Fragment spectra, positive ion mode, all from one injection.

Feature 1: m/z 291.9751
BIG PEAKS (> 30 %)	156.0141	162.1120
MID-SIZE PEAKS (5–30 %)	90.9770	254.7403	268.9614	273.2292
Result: Reads as inorganic or metal-containing ion. A better scan would help confirm this. It comes off at 34 s.

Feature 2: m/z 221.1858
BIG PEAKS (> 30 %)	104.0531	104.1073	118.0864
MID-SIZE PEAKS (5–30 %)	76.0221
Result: By mass alone: 118.0864 C5H12NO2+, 104.1073 C5H14NO+. Commonly read as 104.1073 (choline), though other structures fit. No confident formula. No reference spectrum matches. It comes off at 38 s.

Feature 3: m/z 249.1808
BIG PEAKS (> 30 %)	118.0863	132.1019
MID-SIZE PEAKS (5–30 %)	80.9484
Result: Likely formula C11H24N2O4 ([M+H]+, ion C11H25N2O4+). It comes off at 39 s.
Peak assignments: 118.0863 = C5H12NO2+ (C6H13NO2 lost); 132.1019 = C6H14NO2+ (C5H11NO2 lost)

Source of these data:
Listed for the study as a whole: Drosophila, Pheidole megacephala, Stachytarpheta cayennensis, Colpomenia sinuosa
Instrument: Q Exactive
Preparation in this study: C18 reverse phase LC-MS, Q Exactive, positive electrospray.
Extract: methanol-water (4:1)
Material: insect
Latitude and longitude as deposited: 21.64 N, 158.07 W
Method: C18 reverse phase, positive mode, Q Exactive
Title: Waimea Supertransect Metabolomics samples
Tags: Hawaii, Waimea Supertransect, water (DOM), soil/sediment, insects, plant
